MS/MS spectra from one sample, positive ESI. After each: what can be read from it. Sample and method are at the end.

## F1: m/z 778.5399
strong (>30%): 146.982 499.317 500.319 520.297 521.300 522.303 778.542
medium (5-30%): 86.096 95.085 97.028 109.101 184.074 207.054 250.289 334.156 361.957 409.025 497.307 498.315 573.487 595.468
By mass alone: 109.101 C8H13+, 97.028 C5H5O2+, 95.085 C7H11+, 86.096 C5H12N+. Elutes at 16.0 min.

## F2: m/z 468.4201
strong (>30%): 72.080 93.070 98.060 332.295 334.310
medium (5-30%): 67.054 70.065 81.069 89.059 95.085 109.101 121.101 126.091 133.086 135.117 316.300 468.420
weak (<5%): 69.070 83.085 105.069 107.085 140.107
By mass alone: 135.117 C10H15+, 133.086 C6H13O3+, 126.091 C7H12NO+, 121.101 C9H13+, 109.101 C8H13+, 98.060 C5H8NO+, 95.085 C7H11+, 93.070 C7H9+, 89.059 C4H9O2+, 81.069 C6H9+, 72.080 C4H10N+, 70.065 C4H8N+, 67.054 C5H7+. Elutes at 16.0 min.

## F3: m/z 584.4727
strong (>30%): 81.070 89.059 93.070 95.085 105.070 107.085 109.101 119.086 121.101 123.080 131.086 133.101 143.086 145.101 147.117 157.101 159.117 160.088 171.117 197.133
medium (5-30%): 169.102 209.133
Tentatively CCCCCCCCCCCCCCOCCOCCOCCOCCOCCOCCOCCOCCO or a related isomer (C30H62O9, [M+NH4]+). A better scan would help confirm this. Elutes at 16.0 min.
Ranked candidates for C30H62O9 [M+NH4]+: CCCCCCCCCCCCCCOCCOCCOCCOCCOCCOCCOCCOCCO (0.52); CCCCCCCCCCCCOCC(C)OCC(C)OCCOCCOCCOCCOCCOCCO (0.05); none of these (0.43)
Peak formulas, by exact mass: 81.070 = C6H9+; 89.059 = C4H9O2+; 93.070 = C7H9+; 95.085 = C7H11+; 105.070 = C8H9+; 107.085 = C8H11+; 109.101 = C8H13+; 119.086 = C9H11+; 121.101 = C9H13+; 123.080 = C8H11O+; 131.086 = C10H11+; 133.101 = C10H13+; 143.086 = C11H11+; 145.101 = C11H13+; 147.117 = C11H15+; 157.101 = C12H13+; 159.117 = C12H15+; 160.088 = C11H12O+•; 169.102 = C13H13+; 171.117 = C13H15+; 197.133 = C15H17+; 209.133 = C16H17+

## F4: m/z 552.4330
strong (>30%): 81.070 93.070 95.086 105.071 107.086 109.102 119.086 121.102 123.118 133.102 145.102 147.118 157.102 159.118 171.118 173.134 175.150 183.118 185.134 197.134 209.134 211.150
By mass alone: 109.102 C8H13+, 95.086 C7H11+, 93.070 C7H9+, 81.070 C6H9+. Elutes at 16.1 min.

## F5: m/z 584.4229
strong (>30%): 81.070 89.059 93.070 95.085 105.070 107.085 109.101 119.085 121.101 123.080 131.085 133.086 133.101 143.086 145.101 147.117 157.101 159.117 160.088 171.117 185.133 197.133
By mass alone: 171.117 C13H15+, 159.117 C12H15+, 157.101 C12H13+, 147.117 C11H15+, 145.101 C11H13+, 143.086 C11H11+, 133.101 C10H13+, 133.086 C6H13O3+, 131.085 C10H11+, 123.080 C8H11O+, 121.101 C9H13+, 119.085 C9H11+, 109.101 C8H13+, 107.085 C8H11+, 105.070 C8H9+, 95.085 C7H11+, 93.070 C7H9+, 89.059 C4H9O2+, 81.070 C6H9+. Elutes at 16.1 min.

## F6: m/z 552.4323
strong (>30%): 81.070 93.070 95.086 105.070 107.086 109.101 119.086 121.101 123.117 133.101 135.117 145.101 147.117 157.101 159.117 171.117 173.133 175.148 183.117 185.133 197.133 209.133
By mass alone: 173.133 C13H17+, 171.117 C13H15+, 159.117 C12H15+, 157.101 C12H13+, 147.117 C11H15+, 145.101 C11H13+, 135.117 C10H15+, 133.101 C10H13+, 123.117 C9H15+, 121.101 C9H13+, 119.086 C9H11+, 109.101 C8H13+, 107.086 C8H11+, 105.070 C8H9+, 95.086 C7H11+, 93.070 C7H9+, 81.070 C6H9+. Tentative formulas, best first: C38H54N3+ (100% of fragment height). Elutes at 16.0 min.

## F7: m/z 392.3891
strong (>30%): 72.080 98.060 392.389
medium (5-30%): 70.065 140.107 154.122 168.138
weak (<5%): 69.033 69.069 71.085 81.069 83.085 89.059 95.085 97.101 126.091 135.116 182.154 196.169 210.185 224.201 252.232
Tentatively the lipid FA 22:1 amide of pyrrolidine (C26H49NO, [M+H]+). Elutes at 16.0 min.
Peak formulas, by exact mass: 70.065 = C4H8N+; 72.080 = C4H10N+; 98.060 = C5H8NO+; 140.107 = C8H14NO+; 154.122 = C9H16NO+; 168.138 = C10H18NO+; 182.154 = C11H20NO+; 392.389 = precursor

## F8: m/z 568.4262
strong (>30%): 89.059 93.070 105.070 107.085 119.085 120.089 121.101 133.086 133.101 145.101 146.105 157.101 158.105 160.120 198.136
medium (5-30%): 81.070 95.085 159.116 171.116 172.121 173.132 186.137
By mass alone: 173.132 C13H17+, 171.116 C13H15+, 159.116 C12H15+, 157.101 C12H13+, 145.101 C11H13+, 133.101 C10H13+, 133.086 C6H13O3+, 121.101 C9H13+, 119.085 C9H11+, 107.085 C8H11+, 105.070 C8H9+, 95.085 C7H11+, 93.070 C7H9+, 89.059 C4H9O2+, 81.070 C6H9+. Elutes at 16.0 min.

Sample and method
Sample origin: Piper
Mass spectrometer: Orbitrap ID-X
Preparation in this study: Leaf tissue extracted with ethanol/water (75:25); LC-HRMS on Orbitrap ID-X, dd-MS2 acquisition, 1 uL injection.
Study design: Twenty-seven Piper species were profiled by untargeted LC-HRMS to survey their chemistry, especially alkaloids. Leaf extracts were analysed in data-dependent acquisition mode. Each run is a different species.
Run details: material: leaf; method: LC-HRMS Orbitrap ID-X, dd-MS2, 1 uL injection; extract: ethanol/water 75:25
Data set: Piper Plants LC-HRMS Screening
MassIVE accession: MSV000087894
